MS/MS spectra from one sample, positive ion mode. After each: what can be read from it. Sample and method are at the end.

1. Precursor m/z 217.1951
TALL (above 30% of base peak): [109.101 [C8H13+]	153.936	217.195 [precursor]]
MEDIUM (10-30%): [105.070 [C8H9+]	107.086 [C8H11+]	119.086 [C9H11+ (C7H14 lost)]	121.101 [C9H13+ (C7H12 lost)]	133.101 [C10H13+ (C6H12 lost)]	135.927	147.117 [C11H15+ (C5H10 lost)]	161.133 [C12H17+ (C4H8 lost)]]
SHORT (below 10%): [80.948	81.070 [C6H9+]	95.086 [C7H11+]	102.871	123.116 [C9H15+ (C7H10 lost)]	135.116 [C10H15+ (C6H10 lost)]	175.148 [C13H19+ (C3H6 lost)]]
Identity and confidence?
Ion formula C16H25+; adduct and structure open. RT = 476 s

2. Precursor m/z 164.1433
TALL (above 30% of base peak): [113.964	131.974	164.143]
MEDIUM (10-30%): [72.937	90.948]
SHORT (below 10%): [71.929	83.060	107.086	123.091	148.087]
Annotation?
Reads as inorganic or metal-containing ion. RT = 477 s

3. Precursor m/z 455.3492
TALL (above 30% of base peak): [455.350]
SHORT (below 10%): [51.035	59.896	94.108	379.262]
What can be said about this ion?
Ion formula C28H48NaO3+; adduct and structure open. This ion alone may not settle the call. RT = 458 s

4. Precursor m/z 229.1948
TALL (above 30% of base peak): [229.195 [precursor]]
SHORT (below 10%): [69.036	113.075	133.102 [C10H13+ (C7H12 lost)]	157.037	173.132 [C13H17+ (C4H8 lost)]]
Best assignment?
Best ion formula, uncertain: C17H25+. RT = 476 s

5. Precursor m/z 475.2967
TALL (above 30% of base peak): [251.047 [C12H12O4P+]	307.109 [C16H20O4P+]	363.172 [C20H28O4P+]]
MEDIUM (10-30%): [57.070 [C4H9+]]
SHORT (below 10%): [146.949	181.994	182.795	288.031	364.174	419.236	424.674]
Which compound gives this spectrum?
[M+H]+ of C28H43O4P; best candidate, uncertain: bis(2,4-ditert-butylphenyl) hydrogen phosphate, CC(C)(C)c1ccc(OP(=O)(O)Oc2ccc(C(C)(C)C)cc2C(C)(C)C)c(C(C)(C)C)c1. Class: Organic phosphoric acids and derivatives. RT = 472 s.
Chance of each structure for C28H43O4P [M+H]+: bis(2,4-ditert-butylphenyl) hydrogen phosphate, CC(C)(C)c1ccc(OP(=O)(O)Oc2ccc(C(C)(C)C)cc2C(C)(C)C)c(C(C)(C)C)c1, p=58%; not listed, p=42%

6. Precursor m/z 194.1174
TALL (above 30% of base peak): [135.044 [C8H7O2+ (C3H9N lost)]	194.117 [precursor]]
MEDIUM (10-30%): [58.066 [C3H8N+]	71.952	111.968]
SHORT (below 10%): [70.942	70.958	71.940	107.049 [C7H7O+ (C4H9NO lost)]	111.984	112.967	112.978	129.979	130.966	130.977	130.988	136.047	148.977]
What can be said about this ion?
Likely formula C11H16NO2 ([M]+, ion C11H16NO2+). RT = 459 s.
Chance of each structure for C11H16NO2 [M]+: (4-carboxyphenyl)methyl-trimethylazanium, C[N+](C)(C)Cc1ccc(C(=O)O)cc1, p=53%; not listed, p=47%

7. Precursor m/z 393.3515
TALL (above 30% of base peak): [95.086 [C7H11+]	109.101 [C8H13+]	393.351 [precursor]]
MEDIUM (10-30%): [81.070 [C6H9+]	121.101 [C9H13+]	133.101 [C10H13+]	177.163 [C13H21+]	189.164 [C14H21+]	201.164 [C15H21+]	203.179 [C15H23+]]
SHORT (below 10%): [123.117 [C9H15+]	135.116 [C10H15+]	149.133 [C11H17+]	159.117 [C12H15+]	163.148 [C12H19+]	215.180	229.195 [C17H25+]	297.257 [C22H33+ (C7H12 lost)]]
Identity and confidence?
Best ion formula, uncertain: C29H45+. RT = 476 s

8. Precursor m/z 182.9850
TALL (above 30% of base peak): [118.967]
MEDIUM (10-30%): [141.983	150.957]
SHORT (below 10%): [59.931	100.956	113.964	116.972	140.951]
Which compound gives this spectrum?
Reads as inorganic or metal-containing ion. RT = 472 s

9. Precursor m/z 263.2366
TALL (above 30% of base peak): [81.070 [C6H9+]	95.085 [C7H11+]	109.101 [C8H13+]	245.227 [C18H29+ (H2O lost)]	263.236 [precursor]]
MEDIUM (10-30%): [67.054 [C5H7+]	83.086 [C6H11+]	93.070 [C7H9+]	107.085 [C8H11+]	119.085 [C9H11+]	121.101 [C9H13+]	123.117 [C9H15+]	133.101 [C10H13+]	135.117 [C10H15+]	147.117 [C11H15+]	161.132 [C12H17+]]
SHORT (below 10%): [91.054 [C7H7+]	97.101 [C7H13+]]
What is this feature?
Ion formula C18H31O+; adduct and structure open. Class: Fatty Acyls. RT = 470 s

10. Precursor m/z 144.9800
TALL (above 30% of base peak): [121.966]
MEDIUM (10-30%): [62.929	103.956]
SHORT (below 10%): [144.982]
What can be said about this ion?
Reads as inorganic or metal-containing ion. This scan alone may not settle the call. RT = 466 s

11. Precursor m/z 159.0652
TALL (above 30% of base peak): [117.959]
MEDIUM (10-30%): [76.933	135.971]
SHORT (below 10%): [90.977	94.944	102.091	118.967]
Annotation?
Reads as inorganic or metal-containing ion. RT = 468 s

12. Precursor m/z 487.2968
TALL (above 30% of base peak): [57.070 [C4H9+]	263.046 [C13H12O4P+]	319.109 [C17H20O4P+]	375.171 [C21H28O4P+]]
MEDIUM (10-30%): [376.177	431.235 [C25H36O4P+ (C4H8 lost)]]
SHORT (below 10%): [320.115	375.216	479.200]
Best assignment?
[M+H]+ of C29H43O4P; best candidate, uncertain: CC(C)(C)c1cc2c(c(C(C)(C)C)c1)OP(=O)(O)Oc1c(cc(C(C)(C)C)cc1C(C)(C)C)C2. Class: Organic phosphoric acids and derivatives. RT = 474 s.
Chance of each structure for C29H43O4P [M+H]+: CC(C)(C)c1cc2c(c(C(C)(C)C)c1)OP(=O)(O)Oc1c(cc(C(C)(C)C)cc1C(C)(C)C)C2, p=52%; CC(C)(C)c1ccc2c(C(C)(C)C)c1Cc1c(C(C)(C)C)ccc(c1C(C)(C)C)OP(=O)(O)O2, p=4%; COP1(=O)Oc2c(cc(C(C)(C)C)cc2C(C)(C)C)-c2cc(C(C)(C)C)cc(C(C)(C)C)c2O1, p=4%; CC(C)(C)c1cc2c(c(C(C)(C)C)c1)Cc1c(cc(C(C)(C)C)cc1C(C)(C)C)OP(=O)(O)O2, p=4%; not listed, p=36%

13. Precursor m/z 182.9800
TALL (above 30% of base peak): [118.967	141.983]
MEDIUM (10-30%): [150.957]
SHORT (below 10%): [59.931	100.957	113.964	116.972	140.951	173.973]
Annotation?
Reads as inorganic or metal-containing ion. RT = 461 s

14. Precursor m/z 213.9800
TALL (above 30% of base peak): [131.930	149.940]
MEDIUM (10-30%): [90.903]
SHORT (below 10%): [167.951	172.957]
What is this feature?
Reads as inorganic or metal-containing ion. RT = 479 s

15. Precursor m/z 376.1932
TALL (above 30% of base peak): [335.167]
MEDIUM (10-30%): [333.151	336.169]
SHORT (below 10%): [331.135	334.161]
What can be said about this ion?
Ranked ion formulas (unconfirmed): C21H30NO3S+ (56% of fragment height). RT = 473 s

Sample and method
Species: Rattus
Instrument: Q Exactive
Preparation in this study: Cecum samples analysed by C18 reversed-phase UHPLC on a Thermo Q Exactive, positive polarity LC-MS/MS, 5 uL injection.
Sample: material: cecum; method: C18 reversed-phase UHPLC, Q Exactive, positive mode
Title: SEED - Rat Cecum
Accession: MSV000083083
